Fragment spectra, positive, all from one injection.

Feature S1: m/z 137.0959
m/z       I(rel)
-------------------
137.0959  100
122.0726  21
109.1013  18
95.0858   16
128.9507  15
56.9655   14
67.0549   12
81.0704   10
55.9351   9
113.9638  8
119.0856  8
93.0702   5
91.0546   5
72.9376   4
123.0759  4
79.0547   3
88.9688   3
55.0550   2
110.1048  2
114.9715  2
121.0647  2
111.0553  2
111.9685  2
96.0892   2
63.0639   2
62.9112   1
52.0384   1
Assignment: Fragment formulas: 109.1013 C8H13+, 95.0858 C7H11+, 81.0704 C6H9+, 67.0549 C5H7+. Ion C9H13O+, likely [M+H]+ of C9H12O; structure open. Confidence 0.74. It comes off at 2.9 min.

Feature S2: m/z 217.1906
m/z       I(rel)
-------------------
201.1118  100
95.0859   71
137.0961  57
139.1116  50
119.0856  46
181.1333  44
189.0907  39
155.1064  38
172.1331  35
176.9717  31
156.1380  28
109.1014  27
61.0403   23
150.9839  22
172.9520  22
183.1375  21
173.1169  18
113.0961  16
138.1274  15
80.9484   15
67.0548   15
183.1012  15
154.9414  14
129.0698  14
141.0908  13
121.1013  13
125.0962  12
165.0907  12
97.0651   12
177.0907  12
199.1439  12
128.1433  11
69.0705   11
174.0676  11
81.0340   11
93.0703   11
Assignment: Ion formula probably C11H25N2O2+. This ion alone may not settle the call. Some main peaks are unassigned, so the spectrum may be mixed. It comes off at 2.9 min.

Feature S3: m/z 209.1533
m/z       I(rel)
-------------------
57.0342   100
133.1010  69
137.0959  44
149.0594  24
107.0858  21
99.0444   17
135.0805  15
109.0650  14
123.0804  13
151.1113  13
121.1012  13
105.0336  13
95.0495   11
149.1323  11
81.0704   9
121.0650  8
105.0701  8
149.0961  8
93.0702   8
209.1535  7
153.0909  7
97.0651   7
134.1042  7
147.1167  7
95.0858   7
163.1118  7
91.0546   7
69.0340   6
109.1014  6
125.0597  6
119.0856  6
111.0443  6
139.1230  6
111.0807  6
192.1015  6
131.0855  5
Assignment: Fragment formulas: 137.0959 C9H13O+, 135.0805 C9H11O+, 133.1010 C10H13+, 107.0858 C8H11+, 99.0444 C5H7O2+, 57.0342 C3H5O+. Ion C13H21O2+, likely [M+H]+ of C13H20O2; structure open. Confidence 0.89. It comes off at 2.9 min.

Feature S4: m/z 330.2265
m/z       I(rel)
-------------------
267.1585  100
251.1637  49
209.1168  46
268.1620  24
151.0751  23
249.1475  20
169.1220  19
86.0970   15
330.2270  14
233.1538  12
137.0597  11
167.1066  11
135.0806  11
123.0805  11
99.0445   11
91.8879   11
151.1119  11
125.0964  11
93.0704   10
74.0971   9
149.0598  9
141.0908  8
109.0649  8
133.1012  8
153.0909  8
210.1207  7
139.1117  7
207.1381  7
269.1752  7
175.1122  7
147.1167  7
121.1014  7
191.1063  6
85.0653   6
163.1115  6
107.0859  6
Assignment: Fragment formulas: 267.1585 C15H23O4+, 251.1637 C15H23O3+, 249.1475 C15H21O3+, 151.0751 C9H11O2+. Ion C17H32NO5+, likely [M+NH4]+ of C17H28O5; structure open. Confidence 0.83. It comes off at 3.0 min.
Structure candidates for C17H28O5 [M+NH4]+, most likely first: Arteether, CCOC1OC2OC3(C)CCC4C(C)CCC(C1C)C24OO3: 0.22 | something else: 0.78

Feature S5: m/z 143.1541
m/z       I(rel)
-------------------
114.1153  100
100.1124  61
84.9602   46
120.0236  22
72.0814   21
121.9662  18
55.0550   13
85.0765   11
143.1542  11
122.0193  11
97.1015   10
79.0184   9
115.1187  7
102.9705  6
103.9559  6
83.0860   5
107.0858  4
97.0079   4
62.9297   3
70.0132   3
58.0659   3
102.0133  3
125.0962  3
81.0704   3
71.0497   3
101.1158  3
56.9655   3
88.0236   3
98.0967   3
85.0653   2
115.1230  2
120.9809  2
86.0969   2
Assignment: Ion C8H19N2+, likely [M+H]+ of C8H18N2; structure open. Confidence 0.73. It comes off at 3.0 min.

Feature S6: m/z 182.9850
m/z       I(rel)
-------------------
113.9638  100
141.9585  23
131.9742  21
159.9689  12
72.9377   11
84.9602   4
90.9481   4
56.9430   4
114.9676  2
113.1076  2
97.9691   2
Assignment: Likely inorganic or metal-containing ion. Confidence 0.80. It comes off at 3.1 min.

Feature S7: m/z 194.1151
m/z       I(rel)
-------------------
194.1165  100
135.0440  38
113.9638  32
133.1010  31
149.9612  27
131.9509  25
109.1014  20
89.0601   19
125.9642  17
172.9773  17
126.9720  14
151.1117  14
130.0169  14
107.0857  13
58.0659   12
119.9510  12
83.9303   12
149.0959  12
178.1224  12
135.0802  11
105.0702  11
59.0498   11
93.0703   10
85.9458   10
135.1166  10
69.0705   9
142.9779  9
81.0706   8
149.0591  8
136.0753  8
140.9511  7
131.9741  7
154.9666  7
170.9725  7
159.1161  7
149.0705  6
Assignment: Likely inorganic or metal-containing ion. A better scan would help confirm this. Confidence 0.78. It comes off at 3.1 min.

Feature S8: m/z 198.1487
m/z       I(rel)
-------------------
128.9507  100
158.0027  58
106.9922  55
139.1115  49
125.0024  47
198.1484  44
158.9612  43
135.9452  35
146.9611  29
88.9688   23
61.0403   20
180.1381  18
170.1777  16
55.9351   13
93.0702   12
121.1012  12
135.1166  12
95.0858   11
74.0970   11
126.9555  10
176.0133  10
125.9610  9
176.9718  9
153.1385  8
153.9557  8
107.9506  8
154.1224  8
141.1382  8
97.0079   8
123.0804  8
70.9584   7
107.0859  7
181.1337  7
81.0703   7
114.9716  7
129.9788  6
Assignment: Ion formula probably C11H20NO2+. A better scan would help confirm this. Some main peaks are unassigned, so the spectrum may be mixed. It comes off at 3.1 min.

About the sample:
Organism or sample type: Homo sapiens
Mass spectrometer: Q Exactive
Study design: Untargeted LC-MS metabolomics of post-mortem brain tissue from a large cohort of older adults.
Material: brain tissue
Dataset: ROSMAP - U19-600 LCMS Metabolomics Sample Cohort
Tags: brain
